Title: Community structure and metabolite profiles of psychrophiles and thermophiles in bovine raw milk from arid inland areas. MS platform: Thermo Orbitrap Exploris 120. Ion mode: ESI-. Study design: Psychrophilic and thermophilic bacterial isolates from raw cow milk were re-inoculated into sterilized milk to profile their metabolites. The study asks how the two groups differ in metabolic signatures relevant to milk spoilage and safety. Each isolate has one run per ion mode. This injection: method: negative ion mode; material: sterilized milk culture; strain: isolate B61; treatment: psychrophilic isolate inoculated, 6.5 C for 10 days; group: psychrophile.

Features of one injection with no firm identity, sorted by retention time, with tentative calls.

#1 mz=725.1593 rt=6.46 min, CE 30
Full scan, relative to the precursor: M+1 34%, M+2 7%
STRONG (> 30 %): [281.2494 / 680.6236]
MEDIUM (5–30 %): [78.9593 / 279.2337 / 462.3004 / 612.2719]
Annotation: Tentative composition C31H33O20-. A better scan would help confirm this.

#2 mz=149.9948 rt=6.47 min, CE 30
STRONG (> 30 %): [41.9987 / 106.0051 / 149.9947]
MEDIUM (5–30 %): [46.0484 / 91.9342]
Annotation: Tentative composition C5N3O3-.

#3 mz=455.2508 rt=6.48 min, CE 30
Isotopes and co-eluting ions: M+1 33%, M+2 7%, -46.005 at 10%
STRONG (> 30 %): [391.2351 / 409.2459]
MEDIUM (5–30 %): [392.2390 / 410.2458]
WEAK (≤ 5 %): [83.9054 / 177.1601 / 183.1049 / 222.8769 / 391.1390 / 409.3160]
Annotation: Precursor loses CH2O2 to 409.2459, CH2O2 + H2O to 391.2351.

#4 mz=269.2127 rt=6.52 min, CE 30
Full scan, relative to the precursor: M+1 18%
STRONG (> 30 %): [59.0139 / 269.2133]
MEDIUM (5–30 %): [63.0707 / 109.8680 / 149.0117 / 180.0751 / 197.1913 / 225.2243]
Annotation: Likely formula C16H30O3 ([M-H]-, ion C16H29O3-). A better scan would help confirm this.
Fragment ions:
59.0139 C2H3O2-
197.1913 C13H25O- loss of C3H4O2
269.2133 precursor

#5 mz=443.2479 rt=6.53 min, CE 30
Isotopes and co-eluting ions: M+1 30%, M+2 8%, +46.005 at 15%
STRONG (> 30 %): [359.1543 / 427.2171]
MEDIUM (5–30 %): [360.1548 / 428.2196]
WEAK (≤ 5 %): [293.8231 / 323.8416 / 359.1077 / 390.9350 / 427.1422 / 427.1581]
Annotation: Ranked ion formulas (unconfirmed): C23H39O6S- 0.82. The first would be C23H40O6S as [M-H]-. Assuming C23H39O6S-: fragments: 427.2171 C22H35O6S-, 359.1543 C17H27O6S-.

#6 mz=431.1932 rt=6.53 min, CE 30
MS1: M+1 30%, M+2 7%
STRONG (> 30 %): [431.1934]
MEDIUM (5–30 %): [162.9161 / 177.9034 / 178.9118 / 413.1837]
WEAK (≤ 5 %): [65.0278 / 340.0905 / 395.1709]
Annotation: Precursor loses H2O to 413.1837, 2 H2O to 395.1709.

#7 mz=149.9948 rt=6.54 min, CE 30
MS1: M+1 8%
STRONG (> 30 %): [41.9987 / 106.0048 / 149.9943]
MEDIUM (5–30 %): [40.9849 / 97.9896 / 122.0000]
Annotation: Likely formula C5HN3O3 ([M-H]-, ion C5N3O3-).

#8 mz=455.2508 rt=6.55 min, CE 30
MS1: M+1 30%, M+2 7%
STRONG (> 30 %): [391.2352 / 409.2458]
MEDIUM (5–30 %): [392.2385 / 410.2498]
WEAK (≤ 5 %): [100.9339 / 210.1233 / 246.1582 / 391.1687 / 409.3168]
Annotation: Precursor loses CH2O2 to 409.2458, CH2O2 + H2O to 391.2352.

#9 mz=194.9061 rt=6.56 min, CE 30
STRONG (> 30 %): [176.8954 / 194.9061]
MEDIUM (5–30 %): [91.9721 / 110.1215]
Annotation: Likely inorganic or metal-containing ion. A better scan would help confirm this.

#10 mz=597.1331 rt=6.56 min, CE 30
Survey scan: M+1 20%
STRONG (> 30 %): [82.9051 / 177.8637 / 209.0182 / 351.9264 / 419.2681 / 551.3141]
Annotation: Tentative composition C34H26ClO8-. Another ion of the same compound would help confirm this. Much of the strong signal is not assigned to this ion.

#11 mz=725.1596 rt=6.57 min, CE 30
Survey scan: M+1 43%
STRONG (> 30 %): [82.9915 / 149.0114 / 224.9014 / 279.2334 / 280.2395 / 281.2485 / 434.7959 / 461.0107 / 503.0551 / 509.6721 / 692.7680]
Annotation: Tentative composition C31H33O20-. A better scan would help confirm this. Much of the strong signal is not assigned to this ion.

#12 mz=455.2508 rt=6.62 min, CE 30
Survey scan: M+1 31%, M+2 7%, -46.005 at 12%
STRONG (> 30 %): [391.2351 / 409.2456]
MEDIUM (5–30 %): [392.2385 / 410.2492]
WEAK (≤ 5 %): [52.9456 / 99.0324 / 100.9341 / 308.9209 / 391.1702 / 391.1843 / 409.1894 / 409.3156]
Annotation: Precursor loses CH2O2 to 409.2456, CH2O2 + H2O to 391.2351.

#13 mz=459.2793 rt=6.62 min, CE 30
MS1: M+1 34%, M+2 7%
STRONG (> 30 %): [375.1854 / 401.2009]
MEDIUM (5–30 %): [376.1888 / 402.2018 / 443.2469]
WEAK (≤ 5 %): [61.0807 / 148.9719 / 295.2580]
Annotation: Ranked ion formulas (unconfirmed): C24H43O6S- 0.49.

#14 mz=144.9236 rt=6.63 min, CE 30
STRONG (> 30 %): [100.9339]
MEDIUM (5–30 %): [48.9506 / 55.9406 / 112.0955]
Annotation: Likely inorganic or metal-containing ion.

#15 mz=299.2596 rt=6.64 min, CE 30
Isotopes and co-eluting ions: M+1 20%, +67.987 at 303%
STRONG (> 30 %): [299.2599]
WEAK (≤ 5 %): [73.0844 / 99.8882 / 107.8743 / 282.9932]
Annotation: Ion formula C18H35O3-; adduct and structure open.

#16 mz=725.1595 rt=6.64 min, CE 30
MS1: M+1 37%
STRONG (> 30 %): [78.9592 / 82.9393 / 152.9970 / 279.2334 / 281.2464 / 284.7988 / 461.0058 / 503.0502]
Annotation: Tentative composition C31H33O20-. A better scan would help confirm this.

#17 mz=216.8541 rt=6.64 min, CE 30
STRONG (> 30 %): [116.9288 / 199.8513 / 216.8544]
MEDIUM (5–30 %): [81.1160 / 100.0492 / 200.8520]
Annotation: Likely inorganic or metal-containing ion.

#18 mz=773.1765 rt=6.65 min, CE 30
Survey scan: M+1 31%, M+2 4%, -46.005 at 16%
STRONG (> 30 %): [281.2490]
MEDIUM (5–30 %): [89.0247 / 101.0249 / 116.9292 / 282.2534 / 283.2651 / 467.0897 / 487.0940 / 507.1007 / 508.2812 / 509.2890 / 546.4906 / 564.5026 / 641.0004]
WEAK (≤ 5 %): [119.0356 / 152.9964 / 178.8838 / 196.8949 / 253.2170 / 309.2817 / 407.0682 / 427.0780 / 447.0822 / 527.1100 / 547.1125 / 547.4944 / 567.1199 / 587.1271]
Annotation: Unknown.

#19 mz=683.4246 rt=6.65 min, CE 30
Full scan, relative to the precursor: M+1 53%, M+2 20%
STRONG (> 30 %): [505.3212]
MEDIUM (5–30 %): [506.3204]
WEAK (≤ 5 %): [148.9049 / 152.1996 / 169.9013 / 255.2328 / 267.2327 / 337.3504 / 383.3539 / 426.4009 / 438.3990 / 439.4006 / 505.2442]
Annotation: Ranked ion formulas (unconfirmed): C34H59N4O10- 0.10.
